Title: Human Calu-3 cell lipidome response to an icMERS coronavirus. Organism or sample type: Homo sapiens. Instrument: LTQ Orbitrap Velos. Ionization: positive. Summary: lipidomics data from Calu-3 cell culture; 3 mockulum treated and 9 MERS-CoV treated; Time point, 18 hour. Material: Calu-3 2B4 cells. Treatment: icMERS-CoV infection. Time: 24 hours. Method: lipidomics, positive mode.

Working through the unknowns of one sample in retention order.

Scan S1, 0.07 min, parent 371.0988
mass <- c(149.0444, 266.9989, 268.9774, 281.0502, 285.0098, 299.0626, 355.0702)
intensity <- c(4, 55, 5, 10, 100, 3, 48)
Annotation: Reads as siloxane background ion. A better scan would help confirm this. Confidence 0.85.

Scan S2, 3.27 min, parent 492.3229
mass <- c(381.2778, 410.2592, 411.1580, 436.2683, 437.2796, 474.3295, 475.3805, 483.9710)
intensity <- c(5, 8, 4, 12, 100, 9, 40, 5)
label <- c(NA, NA, NA, NA, "C25H42O4P+ loss of C3H5N", NA, NA, NA)
Annotation: Ion formula probably C28H47NO4P+. This ion alone may not settle the call. Confidence 0.73.

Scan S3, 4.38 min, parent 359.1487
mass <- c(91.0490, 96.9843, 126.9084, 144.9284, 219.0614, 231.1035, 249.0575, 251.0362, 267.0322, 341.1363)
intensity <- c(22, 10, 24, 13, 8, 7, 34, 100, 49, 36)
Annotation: Ion formula probably C20H23O6+. This ion alone may not settle the call. Much of the strong signal is not assigned to this ion.

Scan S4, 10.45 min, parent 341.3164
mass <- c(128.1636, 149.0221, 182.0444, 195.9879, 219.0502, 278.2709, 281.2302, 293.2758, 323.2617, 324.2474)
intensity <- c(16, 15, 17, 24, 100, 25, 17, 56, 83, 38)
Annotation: Ion formula probably C20H41N2O2+. A better scan would help confirm this. Much of the strong signal is not assigned to this ion.

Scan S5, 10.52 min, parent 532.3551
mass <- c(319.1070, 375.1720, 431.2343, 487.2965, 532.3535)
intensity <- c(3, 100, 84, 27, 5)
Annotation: Candidate ion formulas, none certain: C30H50N3O3S+ (score 0.10, explains 83%). Mass differences fit C2H7N to 487.2965.

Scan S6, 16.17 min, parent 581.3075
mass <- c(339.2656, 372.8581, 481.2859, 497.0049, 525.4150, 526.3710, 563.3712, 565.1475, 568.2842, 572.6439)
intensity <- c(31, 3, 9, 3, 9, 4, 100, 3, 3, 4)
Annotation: Ion formula probably C32H46NaO8+. Much of the strong signal is not assigned to this ion.

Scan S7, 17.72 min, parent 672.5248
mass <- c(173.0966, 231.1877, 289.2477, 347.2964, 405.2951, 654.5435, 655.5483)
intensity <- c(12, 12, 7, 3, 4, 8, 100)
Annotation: The ion is C34H74NO11+. A better scan would help confirm this. Much of the strong signal is not assigned to this ion.

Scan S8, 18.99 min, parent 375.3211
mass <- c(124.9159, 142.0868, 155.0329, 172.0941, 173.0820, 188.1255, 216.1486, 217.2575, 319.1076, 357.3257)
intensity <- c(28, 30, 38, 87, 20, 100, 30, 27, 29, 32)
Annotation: Small ions: 142.0868 C7H12NO2+.

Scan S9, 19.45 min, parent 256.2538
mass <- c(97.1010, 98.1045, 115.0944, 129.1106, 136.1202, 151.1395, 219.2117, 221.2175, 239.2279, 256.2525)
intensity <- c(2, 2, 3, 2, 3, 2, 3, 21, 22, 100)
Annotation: Mass differences fit NH3 to 239.2279, H2O + NH3 to 221.2175.

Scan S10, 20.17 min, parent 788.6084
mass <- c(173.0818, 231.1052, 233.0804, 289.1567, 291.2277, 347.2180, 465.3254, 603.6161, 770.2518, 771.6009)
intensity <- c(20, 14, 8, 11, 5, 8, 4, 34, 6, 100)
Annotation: Ion formula probably C40H86NO13+. A better scan would help confirm this.

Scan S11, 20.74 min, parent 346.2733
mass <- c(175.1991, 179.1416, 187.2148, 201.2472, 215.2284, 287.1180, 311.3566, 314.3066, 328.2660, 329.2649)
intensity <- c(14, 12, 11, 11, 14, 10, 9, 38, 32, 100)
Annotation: Ion formula probably C22H36NO2+.

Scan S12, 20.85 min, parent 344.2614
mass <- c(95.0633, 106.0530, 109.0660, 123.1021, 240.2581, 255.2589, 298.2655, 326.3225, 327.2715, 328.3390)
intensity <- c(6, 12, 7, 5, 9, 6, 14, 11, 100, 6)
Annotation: The ion is C19H38NO2S+. A better scan would help confirm this. Much of the strong signal is not assigned to this ion.

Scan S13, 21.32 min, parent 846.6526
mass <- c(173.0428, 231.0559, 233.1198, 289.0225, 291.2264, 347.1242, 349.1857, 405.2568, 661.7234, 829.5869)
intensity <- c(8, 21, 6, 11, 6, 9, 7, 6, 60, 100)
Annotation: Ion formula probably C43H92NO14+. A better scan would help confirm this. Much of the strong signal is not assigned to this ion.

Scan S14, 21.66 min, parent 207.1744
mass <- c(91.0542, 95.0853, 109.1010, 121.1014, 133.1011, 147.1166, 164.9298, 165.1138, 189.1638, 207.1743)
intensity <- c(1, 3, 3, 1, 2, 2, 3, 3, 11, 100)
label <- c("C7H7+", "C7H11+", "C8H13+ loss of C6H10O", "C9H13+ loss of C5H10O", "C10H13+ loss of C4H10O", "C11H15+ loss of C3H8O", NA, NA, "C14H21+ loss of H2O", "C14H23O+ (precursor)")
Annotation: Likely formula C14H22O ([M+H]+, ion C14H23O+). Confidence 0.86.

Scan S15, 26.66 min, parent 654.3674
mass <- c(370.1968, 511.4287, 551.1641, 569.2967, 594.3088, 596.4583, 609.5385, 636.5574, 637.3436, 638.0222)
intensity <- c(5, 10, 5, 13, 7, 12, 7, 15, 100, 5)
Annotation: Mass differences fit NH3 to 637.3436.
